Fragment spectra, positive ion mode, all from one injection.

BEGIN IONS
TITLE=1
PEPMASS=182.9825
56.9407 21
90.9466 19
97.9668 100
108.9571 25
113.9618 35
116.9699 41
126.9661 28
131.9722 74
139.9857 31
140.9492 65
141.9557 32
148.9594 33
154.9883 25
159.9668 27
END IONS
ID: Likely inorganic or metal-containing ion. Confidence 0.80. RT = 961 s

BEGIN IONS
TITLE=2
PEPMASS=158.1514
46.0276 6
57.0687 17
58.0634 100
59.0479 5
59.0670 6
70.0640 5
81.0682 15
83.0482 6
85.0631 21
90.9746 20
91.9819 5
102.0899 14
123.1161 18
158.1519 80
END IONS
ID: Mass differences fit H2O + NH3 to 123.1161, C4H8 to 102.0899. RT = 948 s

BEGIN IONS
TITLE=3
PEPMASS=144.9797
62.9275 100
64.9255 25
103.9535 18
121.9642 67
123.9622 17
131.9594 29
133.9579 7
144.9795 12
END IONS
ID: Likely inorganic or metal-containing ion. Confidence 0.80. RT = 942 s

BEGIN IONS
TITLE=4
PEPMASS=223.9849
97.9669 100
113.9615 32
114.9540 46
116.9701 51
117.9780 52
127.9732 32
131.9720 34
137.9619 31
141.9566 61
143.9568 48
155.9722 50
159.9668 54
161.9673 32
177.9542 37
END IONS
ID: Likely inorganic or metal-containing ion. Confidence 0.80. RT = 951 s

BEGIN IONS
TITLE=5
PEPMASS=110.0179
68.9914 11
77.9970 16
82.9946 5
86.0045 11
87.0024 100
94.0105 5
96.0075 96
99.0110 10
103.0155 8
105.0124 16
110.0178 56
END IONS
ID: Likely magnesium adduct ion: MgC2H7O2Na+. Confidence 0.81. RT = 960 s

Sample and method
Species: Taonia atomaria
Instrument: LCMS q-Tof
Preparation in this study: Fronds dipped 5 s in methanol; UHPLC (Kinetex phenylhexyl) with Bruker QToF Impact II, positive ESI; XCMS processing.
Study design: Surface metabolome of the brown alga Taonia atomaria was monitored monthly from February to July 2017 at five Mediterranean sites with different trace metal contamination. The study relates surface metabolite profiles to season, site, and environmental parameters such as temperature and copper.
Sample: extract: methanol, 5 s dip; material: algal surface extract
Project: Taonia atomaria surface metabolome 2017 monitoring
